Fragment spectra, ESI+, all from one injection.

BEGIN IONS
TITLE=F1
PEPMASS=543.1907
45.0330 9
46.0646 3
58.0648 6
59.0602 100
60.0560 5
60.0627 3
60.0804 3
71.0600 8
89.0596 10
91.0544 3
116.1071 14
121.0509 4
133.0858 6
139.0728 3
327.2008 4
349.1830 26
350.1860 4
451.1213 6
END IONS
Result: Low-mass fragments fit 116.1071 C6H14NO+, 89.0596 C4H9O2+, 71.0600 C3H7N2+, 59.0602 C2H7N2+, 58.0648 C3H8N+. It comes off at 329 s.

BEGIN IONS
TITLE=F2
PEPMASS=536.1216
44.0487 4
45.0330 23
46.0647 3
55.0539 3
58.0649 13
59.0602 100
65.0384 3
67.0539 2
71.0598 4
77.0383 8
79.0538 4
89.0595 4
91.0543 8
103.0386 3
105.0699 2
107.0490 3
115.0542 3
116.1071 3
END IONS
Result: Low-mass fragments fit 91.0543 C7H7+, 77.0383 C6H5+, 59.0602 C2H7N2+, 58.0649 C3H8N+. It comes off at 322 s.

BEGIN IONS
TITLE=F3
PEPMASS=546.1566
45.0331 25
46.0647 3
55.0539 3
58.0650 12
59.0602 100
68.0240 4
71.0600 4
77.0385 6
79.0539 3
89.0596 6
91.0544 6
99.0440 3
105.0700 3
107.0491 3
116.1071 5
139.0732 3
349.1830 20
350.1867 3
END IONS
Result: Low-mass fragments fit 91.0544 C7H7+, 89.0596 C4H9O2+, 77.0385 C6H5+, 59.0602 C2H7N2+, 58.0650 C3H8N+, 45.0331 C2H5O+. It comes off at 330 s.

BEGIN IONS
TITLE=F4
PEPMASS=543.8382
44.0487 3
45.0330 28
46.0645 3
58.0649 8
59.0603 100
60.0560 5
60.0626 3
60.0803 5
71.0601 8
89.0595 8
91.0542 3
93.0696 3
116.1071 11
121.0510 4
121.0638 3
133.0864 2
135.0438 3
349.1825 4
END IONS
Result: Low-mass fragments fit 116.1071 C6H14NO+, 89.0595 C4H9O2+, 71.0601 C3H7N2+, 59.0603 C2H7N2+, 58.0649 C3H8N+. It comes off at 322 s.

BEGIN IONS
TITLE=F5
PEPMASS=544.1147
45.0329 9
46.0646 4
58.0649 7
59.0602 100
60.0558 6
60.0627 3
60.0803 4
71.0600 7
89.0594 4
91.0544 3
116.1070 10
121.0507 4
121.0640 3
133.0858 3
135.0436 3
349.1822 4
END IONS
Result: Formula candidates: C18H17F3N9O8+, score 0.90. Top candidate: [M+H]+ of C18H16F3N9O8. Under C18H17F3N9O8+: fragments: 116.1070 C6H14NO+, 89.0594 C4H9O2+, 71.0600 C3H7N2+, 60.0803 C3H10N+, 59.0602 C2H7N2+, 58.0649 C3H8N+, 45.0329 C2H5O+. It comes off at 324 s.

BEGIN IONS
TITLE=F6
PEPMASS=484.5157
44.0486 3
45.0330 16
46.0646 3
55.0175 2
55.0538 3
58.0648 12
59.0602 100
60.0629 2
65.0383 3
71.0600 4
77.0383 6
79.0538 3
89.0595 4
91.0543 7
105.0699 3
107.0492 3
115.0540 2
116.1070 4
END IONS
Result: Low-mass fragments fit 91.0543 C7H7+, 77.0383 C6H5+, 59.0602 C2H7N2+, 58.0648 C3H8N+. It comes off at 323 s.

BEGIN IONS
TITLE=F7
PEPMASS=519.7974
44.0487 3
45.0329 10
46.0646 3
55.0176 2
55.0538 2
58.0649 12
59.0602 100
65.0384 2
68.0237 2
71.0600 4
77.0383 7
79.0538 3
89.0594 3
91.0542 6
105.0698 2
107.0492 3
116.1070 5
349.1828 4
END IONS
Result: Low-mass fragments fit 91.0542 C7H7+, 77.0383 C6H5+, 59.0602 C2H7N2+, 58.0649 C3H8N+. It comes off at 327 s.

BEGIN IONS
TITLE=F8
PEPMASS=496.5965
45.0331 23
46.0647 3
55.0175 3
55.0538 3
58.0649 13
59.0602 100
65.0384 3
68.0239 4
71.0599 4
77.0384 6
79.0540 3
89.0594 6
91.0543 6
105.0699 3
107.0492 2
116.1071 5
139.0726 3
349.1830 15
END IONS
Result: Low-mass fragments fit 91.0543 C7H7+, 89.0594 C4H9O2+, 77.0384 C6H5+, 59.0602 C2H7N2+, 58.0649 C3H8N+, 45.0331 C2H5O+. It comes off at 331 s.

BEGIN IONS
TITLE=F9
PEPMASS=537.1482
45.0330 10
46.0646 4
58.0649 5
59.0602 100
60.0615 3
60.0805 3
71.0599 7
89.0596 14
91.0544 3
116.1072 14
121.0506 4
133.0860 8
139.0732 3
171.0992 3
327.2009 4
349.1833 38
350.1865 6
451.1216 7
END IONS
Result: Low-mass fragments fit 116.1072 C6H14NO+, 89.0596 C4H9O2+, 59.0602 C2H7N2+, 58.0649 C3H8N+. It comes off at 331 s.

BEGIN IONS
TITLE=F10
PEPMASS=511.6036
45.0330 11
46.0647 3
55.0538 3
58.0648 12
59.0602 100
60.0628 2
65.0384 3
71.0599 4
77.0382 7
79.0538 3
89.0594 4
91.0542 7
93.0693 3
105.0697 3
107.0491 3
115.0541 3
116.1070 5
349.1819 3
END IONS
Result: Low-mass fragments fit 91.0542 C7H7+, 59.0602 C2H7N2+, 58.0648 C3H8N+. It comes off at 326 s.

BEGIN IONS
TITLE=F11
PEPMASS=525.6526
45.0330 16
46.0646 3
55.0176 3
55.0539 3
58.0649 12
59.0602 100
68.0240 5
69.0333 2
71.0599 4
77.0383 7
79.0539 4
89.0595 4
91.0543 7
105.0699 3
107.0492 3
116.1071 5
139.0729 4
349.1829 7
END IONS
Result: Low-mass fragments fit 91.0543 C7H7+, 77.0383 C6H5+, 59.0602 C2H7N2+, 58.0649 C3H8N+. It comes off at 332 s.

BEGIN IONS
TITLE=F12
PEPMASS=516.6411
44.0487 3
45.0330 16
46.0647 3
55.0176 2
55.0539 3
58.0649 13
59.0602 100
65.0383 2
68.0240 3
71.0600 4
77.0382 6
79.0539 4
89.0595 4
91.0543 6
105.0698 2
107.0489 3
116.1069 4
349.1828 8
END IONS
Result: Low-mass fragments fit 91.0543 C7H7+, 77.0382 C6H5+, 59.0602 C2H7N2+, 58.0649 C3H8N+. It comes off at 329 s.

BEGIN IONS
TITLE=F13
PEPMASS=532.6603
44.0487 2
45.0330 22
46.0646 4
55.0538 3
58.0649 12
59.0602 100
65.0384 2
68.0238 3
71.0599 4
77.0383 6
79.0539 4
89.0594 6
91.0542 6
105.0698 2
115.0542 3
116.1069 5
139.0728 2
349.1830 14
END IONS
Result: Low-mass fragments fit 91.0542 C7H7+, 89.0594 C4H9O2+, 77.0383 C6H5+, 59.0602 C2H7N2+, 58.0649 C3H8N+. It comes off at 329 s.

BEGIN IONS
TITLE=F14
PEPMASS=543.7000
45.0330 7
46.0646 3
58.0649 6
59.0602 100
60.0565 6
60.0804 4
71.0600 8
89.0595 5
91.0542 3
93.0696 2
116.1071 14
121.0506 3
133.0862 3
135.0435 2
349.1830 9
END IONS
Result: Low-mass fragments fit 116.1071 C6H14NO+, 89.0595 C4H9O2+, 71.0600 C3H7N2+, 59.0602 C2H7N2+, 58.0649 C3H8N+. It comes off at 327 s.

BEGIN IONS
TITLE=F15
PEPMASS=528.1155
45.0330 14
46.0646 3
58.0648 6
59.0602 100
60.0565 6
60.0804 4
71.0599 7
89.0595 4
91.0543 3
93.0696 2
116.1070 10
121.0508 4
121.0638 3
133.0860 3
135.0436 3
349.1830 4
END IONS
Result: Low-mass fragments fit 116.1070 C6H14NO+, 59.0602 C2H7N2+, 58.0648 C3H8N+. It comes off at 323 s.

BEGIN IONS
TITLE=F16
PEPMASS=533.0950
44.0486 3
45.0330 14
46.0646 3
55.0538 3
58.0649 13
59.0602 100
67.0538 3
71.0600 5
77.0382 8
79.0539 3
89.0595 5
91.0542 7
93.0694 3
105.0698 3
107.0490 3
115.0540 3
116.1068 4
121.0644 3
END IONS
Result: Low-mass fragments fit 91.0542 C7H7+, 89.0595 C4H9O2+, 77.0382 C6H5+, 59.0602 C2H7N2+, 58.0649 C3H8N+. It comes off at 324 s.

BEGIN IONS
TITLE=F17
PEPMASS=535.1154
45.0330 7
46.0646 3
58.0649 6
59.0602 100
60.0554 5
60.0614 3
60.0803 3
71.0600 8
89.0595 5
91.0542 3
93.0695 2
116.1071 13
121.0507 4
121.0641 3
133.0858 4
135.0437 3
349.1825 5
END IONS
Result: Low-mass fragments fit 116.1071 C6H14NO+, 71.0600 C3H7N2+, 59.0602 C2H7N2+, 58.0649 C3H8N+. Formula candidates: C19H27N4O10S2+, score 0.10. It comes off at 325 s.

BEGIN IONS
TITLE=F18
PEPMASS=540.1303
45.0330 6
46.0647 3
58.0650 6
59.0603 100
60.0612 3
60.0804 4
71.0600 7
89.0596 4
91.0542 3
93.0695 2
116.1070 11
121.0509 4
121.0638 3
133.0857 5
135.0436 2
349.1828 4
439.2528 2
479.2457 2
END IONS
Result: Low-mass fragments fit 116.1070 C6H14NO+, 71.0600 C3H7N2+, 59.0603 C2H7N2+, 58.0650 C3H8N+. It comes off at 324 s.

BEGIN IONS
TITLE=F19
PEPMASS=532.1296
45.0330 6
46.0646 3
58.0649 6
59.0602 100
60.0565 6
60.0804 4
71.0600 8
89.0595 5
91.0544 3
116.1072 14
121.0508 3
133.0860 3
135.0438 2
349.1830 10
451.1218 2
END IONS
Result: Low-mass fragments fit 116.1072 C6H14NO+, 71.0600 C3H7N2+, 59.0602 C2H7N2+, 58.0649 C3H8N+. It comes off at 328 s.

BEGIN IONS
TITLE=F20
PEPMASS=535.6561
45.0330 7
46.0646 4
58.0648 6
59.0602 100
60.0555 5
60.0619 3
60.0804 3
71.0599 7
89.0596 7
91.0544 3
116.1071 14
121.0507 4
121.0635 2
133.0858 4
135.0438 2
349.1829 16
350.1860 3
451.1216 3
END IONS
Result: Low-mass fragments fit 116.1071 C6H14NO+, 89.0596 C4H9O2+, 59.0602 C2H7N2+, 58.0648 C3H8N+. It comes off at 328 s.

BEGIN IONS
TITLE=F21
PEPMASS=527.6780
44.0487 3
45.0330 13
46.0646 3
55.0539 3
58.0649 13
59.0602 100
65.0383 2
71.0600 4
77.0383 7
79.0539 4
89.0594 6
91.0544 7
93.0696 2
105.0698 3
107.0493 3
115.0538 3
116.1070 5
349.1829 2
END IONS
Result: Low-mass fragments fit 91.0544 C7H7+, 89.0594 C4H9O2+, 77.0383 C6H5+, 59.0602 C2H7N2+, 58.0649 C3H8N+. It comes off at 325 s.

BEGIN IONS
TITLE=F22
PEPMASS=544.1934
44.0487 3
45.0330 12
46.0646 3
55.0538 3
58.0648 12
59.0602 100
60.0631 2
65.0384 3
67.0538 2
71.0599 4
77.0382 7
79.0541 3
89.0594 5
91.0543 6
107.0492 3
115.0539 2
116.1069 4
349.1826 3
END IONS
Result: Low-mass fragments fit 91.0543 C7H7+, 77.0382 C6H5+, 59.0602 C2H7N2+, 58.0648 C3H8N+. It comes off at 326 s.

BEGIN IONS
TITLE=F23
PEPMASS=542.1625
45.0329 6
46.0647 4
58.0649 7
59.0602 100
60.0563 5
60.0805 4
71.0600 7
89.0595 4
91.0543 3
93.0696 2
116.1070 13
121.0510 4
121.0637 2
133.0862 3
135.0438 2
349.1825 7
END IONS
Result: Low-mass fragments fit 116.1070 C6H14NO+, 71.0600 C3H7N2+, 59.0602 C2H7N2+, 58.0649 C3H8N+. Formula candidates: C23H24N7O9+, score 0.08. It comes off at 326 s.

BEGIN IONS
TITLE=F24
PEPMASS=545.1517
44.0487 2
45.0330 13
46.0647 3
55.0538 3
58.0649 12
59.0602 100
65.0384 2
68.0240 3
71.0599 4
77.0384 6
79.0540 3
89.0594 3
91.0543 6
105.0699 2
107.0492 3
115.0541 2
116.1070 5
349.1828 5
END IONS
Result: Low-mass fragments fit 116.1070 C6H14NO+, 91.0543 C7H7+, 77.0384 C6H5+, 59.0602 C2H7N2+, 58.0649 C3H8N+. It comes off at 328 s.

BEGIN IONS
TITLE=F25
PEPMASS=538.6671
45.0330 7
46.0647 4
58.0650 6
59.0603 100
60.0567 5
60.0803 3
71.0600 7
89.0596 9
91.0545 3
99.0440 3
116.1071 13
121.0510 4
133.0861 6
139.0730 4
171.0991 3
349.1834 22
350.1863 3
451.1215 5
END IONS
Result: Low-mass fragments fit 116.1071 C6H14NO+, 89.0596 C4H9O2+, 71.0600 C3H7N2+, 59.0603 C2H7N2+, 58.0650 C3H8N+. It comes off at 331 s.

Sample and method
Source given for the study: Water
Material: river water passive sampler extract
Method: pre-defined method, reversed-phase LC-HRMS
